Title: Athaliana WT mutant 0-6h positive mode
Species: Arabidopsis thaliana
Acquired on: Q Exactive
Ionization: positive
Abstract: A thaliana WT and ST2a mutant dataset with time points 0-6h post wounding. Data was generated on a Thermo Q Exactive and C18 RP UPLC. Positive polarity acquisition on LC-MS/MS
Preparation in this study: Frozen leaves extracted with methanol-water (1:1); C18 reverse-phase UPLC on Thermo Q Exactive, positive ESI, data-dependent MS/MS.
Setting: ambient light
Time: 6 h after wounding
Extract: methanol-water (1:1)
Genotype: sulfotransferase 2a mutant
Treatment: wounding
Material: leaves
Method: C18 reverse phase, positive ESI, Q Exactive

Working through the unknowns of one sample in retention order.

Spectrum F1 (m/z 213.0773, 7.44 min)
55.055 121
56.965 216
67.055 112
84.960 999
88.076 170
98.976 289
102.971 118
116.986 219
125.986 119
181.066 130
Fragments with one fitting formula: 67.055 C5H7+, 55.055 C4H7+.

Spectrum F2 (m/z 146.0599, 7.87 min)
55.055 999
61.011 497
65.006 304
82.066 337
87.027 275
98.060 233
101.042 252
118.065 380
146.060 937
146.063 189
Ion formula probably C9H8NO+.

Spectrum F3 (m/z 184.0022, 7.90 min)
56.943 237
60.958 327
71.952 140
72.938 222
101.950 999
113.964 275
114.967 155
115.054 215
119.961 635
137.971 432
Likely inorganic or metal-containing ion.

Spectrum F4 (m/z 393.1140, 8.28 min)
56.965 64
105.070 110 C8H9+
172.952 81
247.081 61 C10H15O7+
248.129 66
307.102 68
307.115 162 C14H20NaO6+
331.115 54 C16H20NaO6+
349.125 865 C16H22NaO7+
393.115 999 C17H22NaO9+ (precursor)
C17H22NaO9+; most likely C17H22O9 as [M+Na]+. No structure assigned. Another ion of the same compound would help confirm this.

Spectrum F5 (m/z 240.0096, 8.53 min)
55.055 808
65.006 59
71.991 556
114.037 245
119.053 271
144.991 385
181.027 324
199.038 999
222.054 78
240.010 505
No annotation.

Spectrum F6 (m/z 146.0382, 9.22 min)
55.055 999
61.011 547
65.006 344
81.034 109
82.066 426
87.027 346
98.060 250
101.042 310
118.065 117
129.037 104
Fragments with one fitting formula: 98.060 C5H8NO+, 82.066 C5H8N+, 81.034 C5H5O+, 55.055 C4H7+.

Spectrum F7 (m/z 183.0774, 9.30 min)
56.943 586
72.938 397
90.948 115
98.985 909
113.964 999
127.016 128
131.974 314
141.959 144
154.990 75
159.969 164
Ion formula C6H16O4P+; adduct and structure open. Much of the strong signal is not assigned to this ion.

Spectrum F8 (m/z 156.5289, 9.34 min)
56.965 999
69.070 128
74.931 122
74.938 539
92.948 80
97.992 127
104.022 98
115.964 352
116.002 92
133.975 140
Likely inorganic or metal-containing ion.

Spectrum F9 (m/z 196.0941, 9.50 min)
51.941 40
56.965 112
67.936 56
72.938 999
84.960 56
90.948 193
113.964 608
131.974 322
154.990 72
Likely inorganic or metal-containing ion.

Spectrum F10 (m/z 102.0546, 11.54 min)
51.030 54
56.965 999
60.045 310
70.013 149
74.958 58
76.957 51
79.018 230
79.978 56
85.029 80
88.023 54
Ion formula probably C4H8NO2+. Much of the strong signal is not assigned to this ion.

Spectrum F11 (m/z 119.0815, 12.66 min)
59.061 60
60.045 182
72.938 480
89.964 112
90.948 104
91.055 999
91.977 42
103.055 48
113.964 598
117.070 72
Ion formula probably C4H11N2O2+. Much of the strong signal is not assigned to this ion.

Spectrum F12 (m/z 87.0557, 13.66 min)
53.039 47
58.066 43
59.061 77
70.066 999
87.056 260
Fragments with one fitting formula: 59.061 C2H7N2+.

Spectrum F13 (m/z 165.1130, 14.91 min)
83.061 424 C4H7N2+
91.055 567
95.049 282
119.086 568
122.071 422 C6H8N3+
124.087 596 C6H10N3+
137.060 722
147.080 310 C8H9N3+•
148.087 322 C8H10N3+
165.113 999 C8H13N4+ (precursor)
Ion formula probably C8H13N4+.

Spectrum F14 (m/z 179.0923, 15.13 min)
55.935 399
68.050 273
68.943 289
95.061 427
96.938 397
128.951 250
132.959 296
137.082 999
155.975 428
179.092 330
Ion formula probably C8H11N4O+.

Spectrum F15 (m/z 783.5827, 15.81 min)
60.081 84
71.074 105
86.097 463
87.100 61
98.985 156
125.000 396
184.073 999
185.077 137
Fragments with one fitting formula: 86.097 C5H12N+, 60.081 C3H10N+.

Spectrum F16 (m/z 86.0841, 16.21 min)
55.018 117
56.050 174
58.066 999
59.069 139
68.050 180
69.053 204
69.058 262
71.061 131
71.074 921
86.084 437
Precursor loses NH3 to 69.058. Fragments with one fitting formula: 71.061 C3H7N2+, 58.066 C3H8N+, 56.050 C3H6N+.

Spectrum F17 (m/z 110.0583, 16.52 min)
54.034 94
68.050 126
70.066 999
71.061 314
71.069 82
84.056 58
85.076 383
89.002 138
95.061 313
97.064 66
Fragments with one fitting formula: 70.066 C4H8N+, 68.050 C4H6N+, 54.034 C3H4N+.

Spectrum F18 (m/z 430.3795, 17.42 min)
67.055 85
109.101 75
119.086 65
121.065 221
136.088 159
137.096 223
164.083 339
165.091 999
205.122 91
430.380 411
Fragments with one fitting formula: 119.086 C9H11+, 109.101 C8H13+, 67.055 C5H7+. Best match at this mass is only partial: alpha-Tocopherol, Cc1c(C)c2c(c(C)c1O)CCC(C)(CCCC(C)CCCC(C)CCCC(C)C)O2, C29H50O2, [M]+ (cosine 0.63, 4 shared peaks).

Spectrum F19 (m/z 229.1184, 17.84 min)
54.034 180 C3H4N+
81.045 132 C4H5N2+
106.040 999 C5H4N3+
120.056 142 C6H6N3+
122.071 140 C6H8N3+
147.066 668 C7H7N4+
161.082 148 C8H9N4+
187.098 135 C10H11N4+
188.093 367 C9H10N5+
229.119 380 C11H13N6+ (precursor)
Ion formula probably C11H13N6+. Another ion of the same compound would help confirm this.

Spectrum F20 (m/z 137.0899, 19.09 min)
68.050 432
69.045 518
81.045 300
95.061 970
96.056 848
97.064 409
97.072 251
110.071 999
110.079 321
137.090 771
Ion formula probably C7H10N3+. The selected precursor is its M+1 isotope peak.

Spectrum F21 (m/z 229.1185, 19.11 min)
54.034 156 C3H4N+
67.030 111 C3H3N2+
106.040 999 C5H4N3+
120.056 166 C6H6N3+
147.066 681 C7H7N4+
161.082 140 C8H9N4+
187.098 151 C10H11N4+
188.093 357 C9H10N5+
188.106 119 C10H12N4+•
229.119 353 C11H13N6+ (precursor)
Ion formula probably C11H13N6+. Another ion of the same compound would help confirm this.

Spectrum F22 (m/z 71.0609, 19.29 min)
54.035 114 C3H4N+
56.050 20
57.059 5
69.053 8
71.061 999 C3H7N2+ (precursor)
C3H7N2+; most likely C3H6N2 as [M+H]+. No structure assigned.
Structure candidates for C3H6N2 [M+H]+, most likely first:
  Aminopropionitrile, N#CCCN: 17%
  2-Imidazoline, C1=NCCN1: 4%
  something else: 79%

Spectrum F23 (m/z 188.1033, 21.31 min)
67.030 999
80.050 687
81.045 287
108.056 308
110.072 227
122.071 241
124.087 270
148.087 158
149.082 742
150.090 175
Precursor loses CH2O2 + H2O to 124.087. Fragments with one fitting formula: 124.087 C6H10N3+, 122.071 C6H8N3+, 110.072 C5H8N3+, 81.045 C4H5N2+, 80.050 C5H6N+, 67.030 C3H3N2+.

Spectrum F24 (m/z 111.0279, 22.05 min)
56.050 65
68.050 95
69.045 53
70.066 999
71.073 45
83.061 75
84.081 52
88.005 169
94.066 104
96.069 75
Fragments with one fitting formula: 56.050 C3H6N+.

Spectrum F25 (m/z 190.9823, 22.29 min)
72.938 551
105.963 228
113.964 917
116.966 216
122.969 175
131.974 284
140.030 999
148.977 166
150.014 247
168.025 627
Likely inorganic or metal-containing ion.

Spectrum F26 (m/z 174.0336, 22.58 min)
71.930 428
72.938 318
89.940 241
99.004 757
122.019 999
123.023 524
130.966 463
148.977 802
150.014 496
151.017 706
Likely iron adduct ion: FeC6H14O2+.

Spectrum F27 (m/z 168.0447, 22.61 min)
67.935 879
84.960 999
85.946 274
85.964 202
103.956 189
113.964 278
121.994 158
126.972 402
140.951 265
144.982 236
Ion formula probably C6H11NNaOS+. Much of the strong signal is not assigned to this ion.

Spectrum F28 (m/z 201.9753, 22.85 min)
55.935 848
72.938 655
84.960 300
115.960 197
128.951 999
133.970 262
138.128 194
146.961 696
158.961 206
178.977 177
Likely inorganic or metal-containing ion.

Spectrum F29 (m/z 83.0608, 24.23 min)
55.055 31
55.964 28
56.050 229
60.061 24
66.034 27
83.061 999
Precursor loses NH3 to 66.034, HCN to 56.050. Fragments with one fitting formula: 66.034 C4H4N+, 56.050 C3H6N+, 55.055 C4H7+.
